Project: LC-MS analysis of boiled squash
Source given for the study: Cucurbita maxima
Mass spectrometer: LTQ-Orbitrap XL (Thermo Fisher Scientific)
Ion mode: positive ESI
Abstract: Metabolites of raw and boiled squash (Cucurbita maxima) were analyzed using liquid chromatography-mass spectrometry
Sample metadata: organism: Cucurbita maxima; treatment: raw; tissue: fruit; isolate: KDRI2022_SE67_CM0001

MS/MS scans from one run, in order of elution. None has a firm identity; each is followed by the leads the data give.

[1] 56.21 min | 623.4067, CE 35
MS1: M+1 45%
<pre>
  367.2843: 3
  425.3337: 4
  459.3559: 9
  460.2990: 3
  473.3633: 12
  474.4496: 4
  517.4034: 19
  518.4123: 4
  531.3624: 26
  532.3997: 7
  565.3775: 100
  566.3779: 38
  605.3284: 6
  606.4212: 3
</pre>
Tentative composition C40H56NaO4+. A better scan would help confirm this. Some main peaks are unassigned, so the spectrum may be mixed.

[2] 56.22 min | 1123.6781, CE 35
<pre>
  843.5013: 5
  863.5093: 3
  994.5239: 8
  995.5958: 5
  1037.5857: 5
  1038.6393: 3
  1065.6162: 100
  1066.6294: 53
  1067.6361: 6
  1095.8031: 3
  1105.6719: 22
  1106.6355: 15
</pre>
Tentatively Aureobasidin A, CCC(C)C1NC(=O)C2CCCN2C(=O)C(Cc2ccccc2)N(C)C(=O)C(Cc2ccccc2)NC(=O)C(C(C)C)N(C)C(=O)C(C(C)CC)OC(=O)C(C(C)(C)O)N(C)C(=O)C(CC(C)C)NC(=O)C(C(C)C)N(C)C1=O or a related isomer (C60H92N8O11, [M+Na]+). A better scan would help confirm this. Estimated probability 0.67.
Candidates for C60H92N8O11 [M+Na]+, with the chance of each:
0.14 Aureobasidin A, CCC(C)C1NC(=O)C2CCCN2C(=O)C(Cc2ccccc2)N(C)C(=O)C(Cc2ccccc2)NC(=O)C(C(C)C)N(C)C(=O)C(C(C)CC)OC(=O)C(C(C)(C)O)N(C)C(=O)C(CC(C)C)NC(=O)C(C(C)C)N(C)C1=O
0.86 other
Annotated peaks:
994.5239 C52H73N7NaO11+
1037.5857 C56H82N6NaO11+ (C4H10N2 lost)
1065.6162 C58H86N6NaO11+ (C2H6N2 lost)
1105.6719 C60H90N8NaO10+ (H2O lost)

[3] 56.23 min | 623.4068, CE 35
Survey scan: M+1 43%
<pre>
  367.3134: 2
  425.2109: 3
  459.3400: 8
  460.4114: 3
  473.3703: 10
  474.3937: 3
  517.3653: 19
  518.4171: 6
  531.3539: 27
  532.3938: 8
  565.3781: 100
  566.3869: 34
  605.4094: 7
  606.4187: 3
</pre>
Tentative composition C40H56NaO4+. A better scan would help confirm this. Some main peaks are unassigned, so the spectrum may be mixed.

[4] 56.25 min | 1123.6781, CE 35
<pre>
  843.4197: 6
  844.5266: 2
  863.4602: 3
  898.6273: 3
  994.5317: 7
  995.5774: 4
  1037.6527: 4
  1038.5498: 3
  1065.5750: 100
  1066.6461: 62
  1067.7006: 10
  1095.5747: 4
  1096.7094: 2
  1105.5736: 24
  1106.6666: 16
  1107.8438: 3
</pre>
Tentative composition C60H92N8NaO11+. A better scan would help confirm this. Some main peaks are unassigned, so the spectrum may be mixed.

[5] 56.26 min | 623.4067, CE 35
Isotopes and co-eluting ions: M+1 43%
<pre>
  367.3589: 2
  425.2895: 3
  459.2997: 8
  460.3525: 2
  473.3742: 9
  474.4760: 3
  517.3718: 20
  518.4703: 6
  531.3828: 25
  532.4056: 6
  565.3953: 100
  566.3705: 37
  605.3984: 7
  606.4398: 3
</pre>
Tentative composition C40H56NaO4+. A better scan would help confirm this. Some main peaks are unassigned, so the spectrum may be mixed.

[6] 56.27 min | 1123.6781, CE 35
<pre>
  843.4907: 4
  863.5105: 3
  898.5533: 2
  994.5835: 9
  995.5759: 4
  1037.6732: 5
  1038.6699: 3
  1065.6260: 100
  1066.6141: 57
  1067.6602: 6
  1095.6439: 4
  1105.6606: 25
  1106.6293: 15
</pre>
Tentatively Aureobasidin A, CCC(C)C1NC(=O)C2CCCN2C(=O)C(Cc2ccccc2)N(C)C(=O)C(Cc2ccccc2)NC(=O)C(C(C)C)N(C)C(=O)C(C(C)CC)OC(=O)C(C(C)(C)O)N(C)C(=O)C(CC(C)C)NC(=O)C(C(C)C)N(C)C1=O or a related isomer (C60H92N8O11, [M+Na]+). A better scan would help confirm this. Estimated probability 0.67.
Candidates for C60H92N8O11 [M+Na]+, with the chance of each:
0.14 Aureobasidin A, CCC(C)C1NC(=O)C2CCCN2C(=O)C(Cc2ccccc2)N(C)C(=O)C(Cc2ccccc2)NC(=O)C(C(C)C)N(C)C(=O)C(C(C)CC)OC(=O)C(C(C)(C)O)N(C)C(=O)C(CC(C)C)NC(=O)C(C(C)C)N(C)C1=O
0.86 other
Annotated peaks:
1037.6732 C57H90N8NaO8+ (C3H2O3 lost)
1066.6141 C57H85N7NaO11+ (C3H7N lost)
1095.6439 C58H88N8NaO11+ (C2H4 lost)
1105.6606 C60H90N8NaO10+ (H2O lost)

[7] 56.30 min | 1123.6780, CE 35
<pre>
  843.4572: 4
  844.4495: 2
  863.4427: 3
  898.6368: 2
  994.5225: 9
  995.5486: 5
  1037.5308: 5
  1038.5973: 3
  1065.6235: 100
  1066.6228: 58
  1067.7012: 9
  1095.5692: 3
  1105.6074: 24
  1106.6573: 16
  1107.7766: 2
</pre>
Tentatively Aureobasidin A, CCC(C)C1NC(=O)C2CCCN2C(=O)C(Cc2ccccc2)N(C)C(=O)C(Cc2ccccc2)NC(=O)C(C(C)C)N(C)C(=O)C(C(C)CC)OC(=O)C(C(C)(C)O)N(C)C(=O)C(CC(C)C)NC(=O)C(C(C)C)N(C)C1=O or a related isomer (C60H92N8O11, [M+Na]+). Estimated probability 0.69.
Candidates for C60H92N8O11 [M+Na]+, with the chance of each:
0.11 Aureobasidin A, CCC(C)C1NC(=O)C2CCCN2C(=O)C(Cc2ccccc2)N(C)C(=O)C(Cc2ccccc2)NC(=O)C(C(C)C)N(C)C(=O)C(C(C)CC)OC(=O)C(C(C)(C)O)N(C)C(=O)C(CC(C)C)NC(=O)C(C(C)C)N(C)C1=O
0.89 other
Annotated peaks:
994.5225 C52H73N7NaO11+
1065.6235 C58H86N6NaO11+ (C2H6N2 lost)
1066.6228 C57H85N7NaO11+ (C3H7N lost)
1106.6573 C60H89N7NaO11+ (NH3 lost)

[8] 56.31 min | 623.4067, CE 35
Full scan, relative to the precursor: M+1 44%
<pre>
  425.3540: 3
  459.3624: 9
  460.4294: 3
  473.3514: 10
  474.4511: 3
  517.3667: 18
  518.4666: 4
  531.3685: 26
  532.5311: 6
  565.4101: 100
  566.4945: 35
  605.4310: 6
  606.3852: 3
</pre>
Tentative composition C40H56NaO4+. A better scan would help confirm this. Some main peaks are unassigned, so the spectrum may be mixed.

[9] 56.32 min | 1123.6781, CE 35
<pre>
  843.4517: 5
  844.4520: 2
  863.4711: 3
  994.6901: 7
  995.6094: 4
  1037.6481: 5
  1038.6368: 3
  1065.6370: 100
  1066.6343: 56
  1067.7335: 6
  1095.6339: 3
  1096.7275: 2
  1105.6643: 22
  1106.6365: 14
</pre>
Tentative composition C60H92N8NaO11+. Estimated probability 0.59.
Candidates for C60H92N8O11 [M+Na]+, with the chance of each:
0.29 Aureobasidin A, CCC(C)C1NC(=O)C2CCCN2C(=O)C(Cc2ccccc2)N(C)C(=O)C(Cc2ccccc2)NC(=O)C(C(C)C)N(C)C(=O)C(C(C)CC)OC(=O)C(C(C)(C)O)N(C)C(=O)C(CC(C)C)NC(=O)C(C(C)C)N(C)C1=O
0.71 other
Annotated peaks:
1105.6643 C60H90N8NaO10+ (H2O lost)

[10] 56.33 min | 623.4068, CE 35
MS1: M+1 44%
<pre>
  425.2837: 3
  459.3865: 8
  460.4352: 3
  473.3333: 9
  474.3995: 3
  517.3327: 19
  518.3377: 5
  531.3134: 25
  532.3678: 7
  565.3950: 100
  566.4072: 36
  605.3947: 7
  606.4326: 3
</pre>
Tentative composition C40H56NaO4+. A better scan would help confirm this. Some main peaks are unassigned, so the spectrum may be mixed.

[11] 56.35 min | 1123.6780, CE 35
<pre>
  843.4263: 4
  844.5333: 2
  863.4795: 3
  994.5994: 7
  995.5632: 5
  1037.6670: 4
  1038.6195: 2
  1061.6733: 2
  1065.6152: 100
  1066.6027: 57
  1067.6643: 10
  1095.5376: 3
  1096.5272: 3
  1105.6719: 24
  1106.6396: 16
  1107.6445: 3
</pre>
Tentatively Aureobasidin A, CCC(C)C1NC(=O)C2CCCN2C(=O)C(Cc2ccccc2)N(C)C(=O)C(Cc2ccccc2)NC(=O)C(C(C)C)N(C)C(=O)C(C(C)CC)OC(=O)C(C(C)(C)O)N(C)C(=O)C(CC(C)C)NC(=O)C(C(C)C)N(C)C1=O or a related isomer (C60H92N8O11, [M+Na]+). A better scan would help confirm this. Estimated probability 0.67.
Candidates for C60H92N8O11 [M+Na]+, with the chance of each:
0.14 Aureobasidin A, CCC(C)C1NC(=O)C2CCCN2C(=O)C(Cc2ccccc2)N(C)C(=O)C(Cc2ccccc2)NC(=O)C(C(C)C)N(C)C(=O)C(C(C)CC)OC(=O)C(C(C)(C)O)N(C)C(=O)C(CC(C)C)NC(=O)C(C(C)C)N(C)C1=O
0.86 other
Annotated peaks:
1105.6719 C60H90N8NaO10+ (H2O lost)

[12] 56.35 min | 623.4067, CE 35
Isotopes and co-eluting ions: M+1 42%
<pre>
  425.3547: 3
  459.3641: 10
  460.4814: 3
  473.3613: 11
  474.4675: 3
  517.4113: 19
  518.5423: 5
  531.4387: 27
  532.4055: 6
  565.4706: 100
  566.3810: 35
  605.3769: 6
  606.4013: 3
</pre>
Tentative composition C40H56NaO4+. A better scan would help confirm this. Some main peaks are unassigned, so the spectrum may be mixed.

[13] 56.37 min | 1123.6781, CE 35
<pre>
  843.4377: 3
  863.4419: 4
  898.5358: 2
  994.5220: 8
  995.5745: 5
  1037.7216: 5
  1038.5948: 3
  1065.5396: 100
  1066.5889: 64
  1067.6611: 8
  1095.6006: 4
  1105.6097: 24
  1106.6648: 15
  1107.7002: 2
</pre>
Tentative composition C60H92N8NaO11+. A better scan would help confirm this. Some main peaks are unassigned, so the spectrum may be mixed.

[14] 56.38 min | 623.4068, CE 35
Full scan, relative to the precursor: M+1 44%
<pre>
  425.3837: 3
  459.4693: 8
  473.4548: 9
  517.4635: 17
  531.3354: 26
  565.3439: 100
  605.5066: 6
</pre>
Tentative composition C40H56NaO4+. A better scan would help confirm this. Some main peaks are unassigned, so the spectrum may be mixed.

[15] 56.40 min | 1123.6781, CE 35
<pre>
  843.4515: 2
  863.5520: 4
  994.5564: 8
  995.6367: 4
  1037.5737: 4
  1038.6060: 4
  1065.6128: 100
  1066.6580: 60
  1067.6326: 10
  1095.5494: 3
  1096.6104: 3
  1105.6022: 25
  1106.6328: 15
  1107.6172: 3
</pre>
Tentatively Aureobasidin A, CCC(C)C1NC(=O)C2CCCN2C(=O)C(Cc2ccccc2)N(C)C(=O)C(Cc2ccccc2)NC(=O)C(C(C)C)N(C)C(=O)C(C(C)CC)OC(=O)C(C(C)(C)O)N(C)C(=O)C(CC(C)C)NC(=O)C(C(C)C)N(C)C1=O or a related isomer (C60H92N8O11, [M+Na]+). A better scan would help confirm this. Estimated probability 0.68.
Candidates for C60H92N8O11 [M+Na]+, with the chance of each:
0.68 Aureobasidin A, CCC(C)C1NC(=O)C2CCCN2C(=O)C(Cc2ccccc2)N(C)C(=O)C(Cc2ccccc2)NC(=O)C(C(C)C)N(C)C(=O)C(C(C)CC)OC(=O)C(C(C)(C)O)N(C)C(=O)C(CC(C)C)NC(=O)C(C(C)C)N(C)C1=O
0.32 other
Annotated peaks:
1037.5737 C54H78N8NaO11+ (C6H14 lost)

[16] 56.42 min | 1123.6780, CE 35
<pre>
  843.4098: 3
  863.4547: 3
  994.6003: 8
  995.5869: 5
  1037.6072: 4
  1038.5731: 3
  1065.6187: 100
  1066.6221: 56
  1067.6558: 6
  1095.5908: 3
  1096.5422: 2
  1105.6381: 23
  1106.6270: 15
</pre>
Tentatively Aureobasidin A, CCC(C)C1NC(=O)C2CCCN2C(=O)C(Cc2ccccc2)N(C)C(=O)C(Cc2ccccc2)NC(=O)C(C(C)C)N(C)C(=O)C(C(C)CC)OC(=O)C(C(C)(C)O)N(C)C(=O)C(CC(C)C)NC(=O)C(C(C)C)N(C)C1=O or a related isomer (C60H92N8O11, [M+Na]+). A better scan would help confirm this. Estimated probability 0.68.
Candidates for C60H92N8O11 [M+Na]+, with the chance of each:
0.68 Aureobasidin A, CCC(C)C1NC(=O)C2CCCN2C(=O)C(Cc2ccccc2)N(C)C(=O)C(Cc2ccccc2)NC(=O)C(C(C)C)N(C)C(=O)C(C(C)CC)OC(=O)C(C(C)(C)O)N(C)C(=O)C(CC(C)C)NC(=O)C(C(C)C)N(C)C1=O
0.32 other
Annotated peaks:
1065.6187 C58H86N6NaO11+ (C2H6N2 lost)
1066.6221 C57H85N7NaO11+ (C3H7N lost)
